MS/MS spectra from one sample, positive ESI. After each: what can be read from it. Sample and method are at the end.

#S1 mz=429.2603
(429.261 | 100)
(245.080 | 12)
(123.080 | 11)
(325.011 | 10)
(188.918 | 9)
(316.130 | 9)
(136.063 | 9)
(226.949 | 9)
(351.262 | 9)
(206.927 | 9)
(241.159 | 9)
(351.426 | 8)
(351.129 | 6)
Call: Tentative composition C24H38NaO5+. A better scan would help confirm this. RT = 265 s

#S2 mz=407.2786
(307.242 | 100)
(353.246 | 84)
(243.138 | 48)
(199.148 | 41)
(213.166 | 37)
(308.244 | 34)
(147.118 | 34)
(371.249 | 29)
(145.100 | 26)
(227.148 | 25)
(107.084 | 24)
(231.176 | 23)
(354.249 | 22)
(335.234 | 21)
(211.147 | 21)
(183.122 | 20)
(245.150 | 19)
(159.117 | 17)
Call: The ion is C24H39O5+. A better scan would help confirm this. RT = 267 s

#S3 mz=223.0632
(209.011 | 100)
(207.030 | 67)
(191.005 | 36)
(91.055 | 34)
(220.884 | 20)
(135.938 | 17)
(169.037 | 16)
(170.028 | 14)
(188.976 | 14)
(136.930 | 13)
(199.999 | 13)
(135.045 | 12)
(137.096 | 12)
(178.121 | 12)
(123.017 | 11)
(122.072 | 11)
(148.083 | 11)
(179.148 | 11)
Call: Tentative composition C9H19S3+. A better scan would help confirm this. Much of the strong signal is not assigned to this ion. RT = 271 s

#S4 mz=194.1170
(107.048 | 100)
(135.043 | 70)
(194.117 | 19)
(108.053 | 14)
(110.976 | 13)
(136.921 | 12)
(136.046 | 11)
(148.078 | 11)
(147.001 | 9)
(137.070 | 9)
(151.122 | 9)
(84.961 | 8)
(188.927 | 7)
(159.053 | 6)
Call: Tentative composition C11H16NO2+. A better scan would help confirm this. RT = 275 s

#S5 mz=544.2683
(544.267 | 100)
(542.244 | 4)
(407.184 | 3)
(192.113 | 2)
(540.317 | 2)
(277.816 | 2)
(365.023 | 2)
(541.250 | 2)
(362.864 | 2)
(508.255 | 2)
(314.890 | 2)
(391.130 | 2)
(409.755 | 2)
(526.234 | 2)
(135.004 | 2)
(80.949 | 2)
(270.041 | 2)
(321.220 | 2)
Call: Tentative composition C31H39NNaO6+. A better scan would help confirm this. RT = 286 s

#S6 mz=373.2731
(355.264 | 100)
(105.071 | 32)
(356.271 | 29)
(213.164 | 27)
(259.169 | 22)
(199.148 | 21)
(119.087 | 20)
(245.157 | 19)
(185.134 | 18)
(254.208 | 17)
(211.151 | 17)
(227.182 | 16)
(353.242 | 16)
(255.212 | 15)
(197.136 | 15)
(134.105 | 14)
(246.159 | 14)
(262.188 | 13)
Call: Peaks explained: 355.264 C24H35O2+, 259.169 C17H23O2+, 255.212 C19H27+, 213.164 C16H21+, 199.148 C15H19+. The ion is C24H37O3+. RT = 289 s

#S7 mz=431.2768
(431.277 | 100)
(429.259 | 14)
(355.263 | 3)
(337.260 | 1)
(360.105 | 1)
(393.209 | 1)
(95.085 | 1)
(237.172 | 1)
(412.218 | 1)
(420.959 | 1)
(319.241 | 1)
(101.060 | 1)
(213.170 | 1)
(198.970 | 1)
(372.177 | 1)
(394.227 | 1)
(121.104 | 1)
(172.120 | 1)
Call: The ion is C24H40NaO5+. RT = 290 s

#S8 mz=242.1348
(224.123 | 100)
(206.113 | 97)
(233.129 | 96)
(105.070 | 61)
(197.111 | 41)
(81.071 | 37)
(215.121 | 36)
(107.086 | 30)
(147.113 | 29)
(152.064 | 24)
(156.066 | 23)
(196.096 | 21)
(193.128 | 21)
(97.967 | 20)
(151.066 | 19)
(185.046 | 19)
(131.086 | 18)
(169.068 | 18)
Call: Mass differences fit H2O to 224.123, 2 H2O to 206.113. Small ions: 81.071 C6H9+. RT = 294 s

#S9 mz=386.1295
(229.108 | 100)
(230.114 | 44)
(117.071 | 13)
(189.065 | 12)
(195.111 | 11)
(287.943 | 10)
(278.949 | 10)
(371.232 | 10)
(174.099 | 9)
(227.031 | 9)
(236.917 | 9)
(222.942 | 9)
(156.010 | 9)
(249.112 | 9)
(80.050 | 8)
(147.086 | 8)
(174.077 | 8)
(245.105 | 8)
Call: C18H20N5O3S+; most likely C18H19N5O3S as [M+H]+. No structure assigned. A better scan would help confirm this. (p = 0.75). RT = 302 s

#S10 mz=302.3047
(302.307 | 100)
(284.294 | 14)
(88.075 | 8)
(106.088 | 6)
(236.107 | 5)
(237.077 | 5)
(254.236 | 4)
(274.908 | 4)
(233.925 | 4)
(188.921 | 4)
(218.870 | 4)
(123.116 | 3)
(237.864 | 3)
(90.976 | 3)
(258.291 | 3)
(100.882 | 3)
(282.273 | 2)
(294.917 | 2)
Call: Mass differences fit H2O to 284.294. RT = 305 s

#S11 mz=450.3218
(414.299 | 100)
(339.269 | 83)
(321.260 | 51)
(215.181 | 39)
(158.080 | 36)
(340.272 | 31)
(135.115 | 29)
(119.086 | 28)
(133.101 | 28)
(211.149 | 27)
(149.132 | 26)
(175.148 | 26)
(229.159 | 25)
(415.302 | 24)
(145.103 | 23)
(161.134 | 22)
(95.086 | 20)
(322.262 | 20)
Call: Main product ions: 414.299 C26H40NO3+, 339.269 C24H35O+, 211.149 C16H19+, 158.080 C7H12NO3+, 133.101 C10H13+, 119.086 C9H11+. [M+H]+ of C26H43NO5, probably Glycoursodeoxycholic acid, CC(CCC(=O)NCC(=O)O)C1CCC2C3C(O)CC4CC(O)CCC4(C)C3CCC12C. Likely class: Steroids and steroid derivatives. (p = 0.79). RT = 306 s.
Candidates for C26H43NO5 [M+H]+, with the chance of each: Glycoursodeoxycholic acid, CC(CCC(=O)NCC(=O)O)C1CCC2C3C(O)CC4CC(O)CCC4(C)C3CCC12C 79%; glycodeoxycholic acid, CC(CCC(=O)NCC(=O)O)C1CCC2C3CCC4CC(O)CCC4(C)C3CC(O)C12C 3%; none of these 18%

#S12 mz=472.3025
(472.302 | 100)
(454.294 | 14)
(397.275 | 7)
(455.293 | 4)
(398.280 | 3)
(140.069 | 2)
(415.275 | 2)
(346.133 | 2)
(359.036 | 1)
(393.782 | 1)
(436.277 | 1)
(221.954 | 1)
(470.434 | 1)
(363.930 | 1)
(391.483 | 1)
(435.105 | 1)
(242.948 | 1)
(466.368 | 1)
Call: Tentatively glycodeoxycholic acid, CC(CCC(=O)NCC(=O)O)C1CCC2C3CCC4CC(O)CCC4(C)C3CC(O)C12C or a related isomer (C26H43NO5, [M+Na]+). Likely class: Steroids and steroid derivatives. (p = 0.58). RT = 306 s.
Candidates for C26H43NO5 [M+Na]+, with the chance of each: glycodeoxycholic acid, CC(CCC(=O)NCC(=O)O)C1CCC2C3CCC4CC(O)CCC4(C)C3CC(O)C12C 38%; CC(CCC(=O)O)C1CCC2C3CCC4CC(OC(=O)CN)CCC4(C)C3CC(O)C12C 4%; none of these 58%

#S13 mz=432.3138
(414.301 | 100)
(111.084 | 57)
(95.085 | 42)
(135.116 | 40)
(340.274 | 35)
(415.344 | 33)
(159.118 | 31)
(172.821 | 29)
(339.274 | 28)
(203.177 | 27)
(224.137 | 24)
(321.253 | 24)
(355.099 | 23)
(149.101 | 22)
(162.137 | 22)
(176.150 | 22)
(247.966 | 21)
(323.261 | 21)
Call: Tentative composition C26H42NO4+. A better scan would help confirm this. RT = 306 s

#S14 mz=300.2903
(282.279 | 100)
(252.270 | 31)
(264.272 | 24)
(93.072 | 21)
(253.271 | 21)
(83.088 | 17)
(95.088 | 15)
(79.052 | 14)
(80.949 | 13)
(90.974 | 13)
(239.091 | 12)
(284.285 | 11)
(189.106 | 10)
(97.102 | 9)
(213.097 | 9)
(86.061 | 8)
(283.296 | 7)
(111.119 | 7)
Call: The ion is C18H38NO2+. RT = 320 s

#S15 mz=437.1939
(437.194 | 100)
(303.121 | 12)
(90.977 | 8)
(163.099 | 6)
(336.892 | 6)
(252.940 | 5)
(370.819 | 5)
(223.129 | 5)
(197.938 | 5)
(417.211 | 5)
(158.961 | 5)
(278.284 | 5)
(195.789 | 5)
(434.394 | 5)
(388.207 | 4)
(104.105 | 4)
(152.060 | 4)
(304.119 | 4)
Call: Tentative composition C24H30NaO6+. A better scan would help confirm this. RT = 330 s

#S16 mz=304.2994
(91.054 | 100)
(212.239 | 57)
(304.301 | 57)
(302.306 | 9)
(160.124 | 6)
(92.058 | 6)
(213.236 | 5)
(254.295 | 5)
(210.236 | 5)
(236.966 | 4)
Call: [M]+ of C21H38N; probably Benzododecinium, CCCCCCCCCCCC[N+](C)(C)Cc1ccccc1 or a near isomer. Likely class: Benzene and substituted derivatives. A better scan would help confirm this. (p = 0.87). RT = 337 s.
Candidates for C21H38N [M]+, with the chance of each: Benzododecinium, CCCCCCCCCCCC[N+](C)(C)Cc1ccccc1 87%; none of these 13%

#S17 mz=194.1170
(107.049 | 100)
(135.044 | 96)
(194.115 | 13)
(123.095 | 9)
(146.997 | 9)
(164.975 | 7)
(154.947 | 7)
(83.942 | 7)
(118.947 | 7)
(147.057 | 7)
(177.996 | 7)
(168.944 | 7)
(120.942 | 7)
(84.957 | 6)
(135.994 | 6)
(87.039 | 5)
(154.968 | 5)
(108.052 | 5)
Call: The ion is C11H16NO2+. A better scan would help confirm this. (p = 0.98). RT = 344 s.
Candidates for C11H16NO2 [M]+, with the chance of each: (4-carboxyphenyl)methyl-trimethylazanium, C[N+](C)(C)Cc1ccc(C(=O)O)cc1 24%; none of these 76%

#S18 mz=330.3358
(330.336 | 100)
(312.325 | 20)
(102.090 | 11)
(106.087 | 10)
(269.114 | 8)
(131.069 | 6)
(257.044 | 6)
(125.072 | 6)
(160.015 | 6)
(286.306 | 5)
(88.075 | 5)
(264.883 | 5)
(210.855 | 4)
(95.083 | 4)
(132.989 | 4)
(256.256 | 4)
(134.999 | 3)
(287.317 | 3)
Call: Assigned ions: 312.325 C20H42NO+, 106.087 C4H12NO2+, 102.090 C5H12NO+, 88.075 C4H10NO+. Tentative composition C20H44NO2+. RT = 346 s

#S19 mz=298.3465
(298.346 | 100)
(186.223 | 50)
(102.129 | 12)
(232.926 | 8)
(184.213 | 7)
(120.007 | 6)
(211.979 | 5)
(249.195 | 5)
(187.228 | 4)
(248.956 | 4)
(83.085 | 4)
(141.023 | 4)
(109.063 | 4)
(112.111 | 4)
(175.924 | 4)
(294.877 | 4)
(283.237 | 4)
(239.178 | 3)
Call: The ion is C20H44N+. A better scan would help confirm this. RT = 349 s

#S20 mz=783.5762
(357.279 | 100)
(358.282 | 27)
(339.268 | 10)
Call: Peaks explained: 357.279 C24H37O2+, 339.268 C24H35O+. Tentatively CC(CCC(=O)O)C1CCC2C3C(O)CC4CC(OC(=O)CCC(C)C5CCC6C7C(O)CC8CC(O)CCC8(C)C7CC(O)C56C)CCC4(C)C3CCC12C or a related isomer (C48H78O8, [M+H]+). (p = 0.51). RT = 358 s.
Candidates for C48H78O8 [M+H]+, with the chance of each: CC(CCC(=O)O)C1CCC2C3C(O)CC4CC(OC(=O)CCC(C)C5CCC6C7C(O)CC8CC(O)CCC8(C)C7CC(O)C56C)CCC4(C)C3CCC12C 38%; CC(CCC(=O)OC1CCC2(C)C(C1)CC(O)C1C2CC(O)C2(C)C(C(C)CCC(=O)O)CCC12)C1CCC2C3CCC4CC(O)CCC4(C)C3CC(O)C12C 10%; CC(CCC(=O)OC1CCC2(C)C(C1)CC(O)C1C2CC(O)C2(C)C(C(C)CCC(=O)O)CCC12)C1CCC2C3C(O)CC4CC(O)CCC4(C)C3CCC12C 7%; none of these 45%

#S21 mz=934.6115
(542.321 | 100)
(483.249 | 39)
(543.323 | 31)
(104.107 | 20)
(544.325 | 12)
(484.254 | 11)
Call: Tentative composition C50H90NNaO11P+. This ion alone may not settle the call. (p = 0.65). RT = 361 s

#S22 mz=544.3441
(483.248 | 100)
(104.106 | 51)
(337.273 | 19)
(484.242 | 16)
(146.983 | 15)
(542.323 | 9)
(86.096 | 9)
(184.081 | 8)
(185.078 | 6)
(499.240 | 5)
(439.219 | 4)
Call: Assigned ions: 337.273 C21H37O3+, 146.983 C4H4O4P+, 104.106 C5H14NO+, 86.096 C5H12N+. Tentative composition C28H51NO7P+. Much of the strong signal is not assigned to this ion. RT = 364 s

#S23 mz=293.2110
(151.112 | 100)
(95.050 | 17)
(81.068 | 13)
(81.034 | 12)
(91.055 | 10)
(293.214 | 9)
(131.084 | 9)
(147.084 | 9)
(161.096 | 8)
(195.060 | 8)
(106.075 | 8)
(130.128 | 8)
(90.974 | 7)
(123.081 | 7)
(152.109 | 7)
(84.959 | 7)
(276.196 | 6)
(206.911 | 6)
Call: Tentative composition C18H29O3+. (p = 0.76). RT = 365 s

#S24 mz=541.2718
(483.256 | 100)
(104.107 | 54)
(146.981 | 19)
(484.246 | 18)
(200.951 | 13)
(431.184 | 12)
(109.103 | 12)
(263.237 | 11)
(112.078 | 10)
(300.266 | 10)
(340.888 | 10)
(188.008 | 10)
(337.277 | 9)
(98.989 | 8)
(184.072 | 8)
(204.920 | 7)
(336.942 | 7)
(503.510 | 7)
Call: Small ions: 104.107 C5H14NO+. Possible markers: 104.107 (choline). RT = 368 s

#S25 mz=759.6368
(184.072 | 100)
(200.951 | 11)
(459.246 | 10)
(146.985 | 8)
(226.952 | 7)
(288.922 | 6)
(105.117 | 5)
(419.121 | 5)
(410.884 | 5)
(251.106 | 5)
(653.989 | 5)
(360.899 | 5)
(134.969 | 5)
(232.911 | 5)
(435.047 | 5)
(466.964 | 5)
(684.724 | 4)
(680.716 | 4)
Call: Tentative composition C43H88N2O6P+. RT = 369 s

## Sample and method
Organism: Cutibacterium acnes
Acquired on: maXis
Preparation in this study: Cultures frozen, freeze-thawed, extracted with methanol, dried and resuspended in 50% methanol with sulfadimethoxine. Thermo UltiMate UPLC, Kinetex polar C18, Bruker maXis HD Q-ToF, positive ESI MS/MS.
Extract: methanol
Strain: Propionibacterium acnes HL050PA3
Method: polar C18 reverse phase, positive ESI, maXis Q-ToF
Medium: fecal culture medium with bile salts
Material: bacterial culture
Time: 72 h anaerobic incubation
Dataset: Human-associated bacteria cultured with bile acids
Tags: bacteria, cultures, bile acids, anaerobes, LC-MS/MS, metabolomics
